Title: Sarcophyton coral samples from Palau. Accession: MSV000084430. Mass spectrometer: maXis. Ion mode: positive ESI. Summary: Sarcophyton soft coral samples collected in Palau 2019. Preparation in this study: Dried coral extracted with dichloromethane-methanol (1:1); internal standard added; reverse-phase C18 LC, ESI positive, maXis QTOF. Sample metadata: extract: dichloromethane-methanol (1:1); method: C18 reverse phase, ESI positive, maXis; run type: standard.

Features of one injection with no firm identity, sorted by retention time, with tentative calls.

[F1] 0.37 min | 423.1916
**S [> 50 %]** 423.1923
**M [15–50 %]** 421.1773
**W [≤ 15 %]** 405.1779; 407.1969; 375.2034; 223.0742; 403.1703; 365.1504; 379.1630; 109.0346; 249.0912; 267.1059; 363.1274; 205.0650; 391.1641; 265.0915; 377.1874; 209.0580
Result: Best ion formula, uncertain: C24H27N2O5+. A better scan would help confirm this.

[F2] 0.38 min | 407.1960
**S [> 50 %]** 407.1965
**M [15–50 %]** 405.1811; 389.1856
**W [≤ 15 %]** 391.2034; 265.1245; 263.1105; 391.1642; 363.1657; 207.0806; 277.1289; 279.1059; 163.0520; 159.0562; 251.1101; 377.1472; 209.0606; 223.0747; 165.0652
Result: Best ion formula, uncertain: C24H27N2O4+. May be an in-source fragment.

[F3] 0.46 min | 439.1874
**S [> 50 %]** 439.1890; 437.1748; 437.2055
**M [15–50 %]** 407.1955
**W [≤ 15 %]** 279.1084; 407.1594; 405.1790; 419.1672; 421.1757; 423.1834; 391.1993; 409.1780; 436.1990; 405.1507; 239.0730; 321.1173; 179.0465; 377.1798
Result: Best ion formula, uncertain: C24H27N2O6+. This ion alone may not settle the call.

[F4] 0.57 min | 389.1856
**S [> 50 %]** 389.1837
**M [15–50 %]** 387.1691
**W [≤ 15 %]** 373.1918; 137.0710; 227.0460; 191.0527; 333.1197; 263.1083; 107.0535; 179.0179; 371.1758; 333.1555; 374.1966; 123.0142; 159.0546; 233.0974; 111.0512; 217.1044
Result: Fragments with one fitting formula: 137.0710 C7H9N2O+.

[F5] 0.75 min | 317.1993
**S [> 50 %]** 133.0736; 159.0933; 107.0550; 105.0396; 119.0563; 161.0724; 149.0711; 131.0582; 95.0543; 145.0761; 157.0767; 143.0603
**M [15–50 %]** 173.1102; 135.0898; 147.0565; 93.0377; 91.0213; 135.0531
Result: Fragments with one fitting formula: 145.0761 C9H9N2+, 143.0603 C9H7N2+.

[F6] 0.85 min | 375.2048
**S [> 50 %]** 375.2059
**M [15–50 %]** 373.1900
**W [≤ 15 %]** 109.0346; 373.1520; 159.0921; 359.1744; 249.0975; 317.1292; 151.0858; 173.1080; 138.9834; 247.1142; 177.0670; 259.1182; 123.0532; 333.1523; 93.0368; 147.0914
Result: Fragments with one fitting formula: 159.0921 C10H11N2+, 147.0914 C9H11N2+. Possible markers: 159.0921 (tryptophan immonium).

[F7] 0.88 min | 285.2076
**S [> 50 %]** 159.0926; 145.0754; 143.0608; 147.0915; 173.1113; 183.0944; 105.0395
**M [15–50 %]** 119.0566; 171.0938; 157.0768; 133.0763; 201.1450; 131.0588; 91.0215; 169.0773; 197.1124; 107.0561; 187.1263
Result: Fragments with one fitting formula: 147.0915 C9H11N2+, 145.0754 C9H9N2+, 143.0608 C9H7N2+, 133.0763 C8H9N2+.

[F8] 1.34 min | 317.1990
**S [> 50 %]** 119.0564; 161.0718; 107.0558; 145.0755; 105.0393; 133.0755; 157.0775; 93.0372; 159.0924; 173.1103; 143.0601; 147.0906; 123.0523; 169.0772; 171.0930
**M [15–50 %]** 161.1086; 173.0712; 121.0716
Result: Fragments with one fitting formula: 145.0755 C9H9N2+, 143.0601 C9H7N2+, 133.0755 C8H9N2+.
